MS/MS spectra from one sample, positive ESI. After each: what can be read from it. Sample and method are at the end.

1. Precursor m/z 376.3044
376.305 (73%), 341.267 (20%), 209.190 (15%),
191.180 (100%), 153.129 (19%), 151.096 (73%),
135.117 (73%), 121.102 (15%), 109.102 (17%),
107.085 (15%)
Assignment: Best ion formula, uncertain: C20H42NO5+. Estimated probability 0.75. Retention time: 0.8 min.
Annotated peaks: 107.085 C8H11+; 121.102 C9H13+; 135.117 C10H15+; 151.096 C6H15O4+; 191.180 C14H23+ (C6H19NO5 lost); 341.267 C20H37O4+ (H2O + NH3 lost); 376.305 C20H42NO5+ (precursor)

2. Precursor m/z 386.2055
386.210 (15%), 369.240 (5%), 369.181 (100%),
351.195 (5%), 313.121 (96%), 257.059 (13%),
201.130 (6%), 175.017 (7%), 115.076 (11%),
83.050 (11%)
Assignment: Best ion formula, uncertain: C19H33NO5P+. Estimated probability 0.57. Retention time: 0.8 min.
Annotated peaks: 257.059 C11H14O5P+ (C8H19N lost); 313.121 C15H22O5P+ (C4H11N lost); 369.181 C19H30O5P+ (NH3 lost); 386.210 C19H33NO5P+ (precursor)

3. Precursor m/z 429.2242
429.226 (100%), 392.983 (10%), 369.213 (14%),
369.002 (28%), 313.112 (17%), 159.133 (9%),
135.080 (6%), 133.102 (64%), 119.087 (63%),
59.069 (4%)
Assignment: Best ion formula, uncertain: C23H34NaO6+. This scan alone may not settle the call. Retention time: 0.8 min.

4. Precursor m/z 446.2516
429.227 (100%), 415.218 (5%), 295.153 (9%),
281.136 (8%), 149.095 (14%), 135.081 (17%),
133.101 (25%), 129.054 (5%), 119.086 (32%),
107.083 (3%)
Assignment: Best ion formula, uncertain: C25H36NO6+. This scan alone may not settle the call. Estimated probability 0.74. Retention time: 0.8 min.
Chance of each structure for C25H32O6 [M+NH4]+: Cc1ccc(C2OC(C(O)CO)C3OC(c4ccc(C)c(C)c4)OC(C)C3O2)cc1C (8%); Cc1ccc(C2OC3COC(c4ccc(C(C)C)cc4)OC3C(C(O)CO)O2)cc1C (6%); Cc1ccc(C2OCC3OC(c4ccc(C(C)C)cc4)OC(C(O)CO)C3O2)cc1C (3%); something else (83%)
Annotated peaks: 119.086 C9H11+; 129.054 C6H9O3+; 133.101 C10H13+; 135.081 C9H11O+; 149.095 C10H13O+; 295.153 C16H23O5+ (C9H13NO lost); 429.227 C25H33O6+ (NH3 lost)

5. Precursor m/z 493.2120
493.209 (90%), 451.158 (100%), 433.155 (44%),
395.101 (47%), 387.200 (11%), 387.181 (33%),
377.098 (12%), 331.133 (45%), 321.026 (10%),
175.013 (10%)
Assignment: Best ion formula, uncertain: C22H39O8P2+. This ion alone may not settle the call. Retention time: 0.9 min.

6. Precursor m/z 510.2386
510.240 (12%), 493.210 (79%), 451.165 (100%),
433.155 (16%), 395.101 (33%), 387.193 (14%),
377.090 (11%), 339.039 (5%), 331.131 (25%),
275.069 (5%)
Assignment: C22H42NO8P2+; most likely C22H38O8P2 as [M+NH4]+. No structure assigned. Estimated probability 0.83. Retention time: 0.9 min.
Annotated peaks: 339.039 C11H17O8P2+ (C11H25N lost); 395.101 C15H25O8P2+ (C7H17N lost); 433.155 C19H31O7P2+ (C3H11NO lost); 451.165 C19H33O8P2+ (C3H9N lost); 493.210 C22H39O8P2+ (NH3 lost); 510.240 C22H42NO8P2+ (precursor)

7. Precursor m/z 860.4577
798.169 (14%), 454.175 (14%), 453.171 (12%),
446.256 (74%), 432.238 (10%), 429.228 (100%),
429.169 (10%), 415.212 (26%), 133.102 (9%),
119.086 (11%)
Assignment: Low-mass fragments fit 133.102 C10H13+, 119.086 C9H11+. Retention time: 0.9 min.

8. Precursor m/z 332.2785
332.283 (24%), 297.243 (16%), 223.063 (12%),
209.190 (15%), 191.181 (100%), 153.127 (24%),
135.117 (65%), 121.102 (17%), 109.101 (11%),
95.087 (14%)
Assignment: C18H38NO4+; most likely C18H34O4 as [M+NH4]+. No structure assigned. Estimated probability 0.74. Retention time: 0.9 min.
Chance of each structure for C18H34O4 [M+NH4]+: CC(C)CC(C)(C#CC(C)(CC(C)C)OCCO)OCCO (49%); 2-(2-hydroxyethoxy)ethyl (Z)-tetradec-9-enoate, CCCCC=CCCCCCCCC(=O)OCCOCCO (4%); something else (47%)
Annotated peaks: 109.101 C8H13+; 121.102 C9H13+; 135.117 C10H15+ (C8H23NO4 lost); 153.127 C10H17O+ (C8H21NO3 lost); 297.243 C18H33O3+ (H2O + NH3 lost); 332.283 C18H38NO4+ (precursor)

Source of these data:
Source: Homo sapiens
Sample metadata: material: plasma; clinical group: control
Study: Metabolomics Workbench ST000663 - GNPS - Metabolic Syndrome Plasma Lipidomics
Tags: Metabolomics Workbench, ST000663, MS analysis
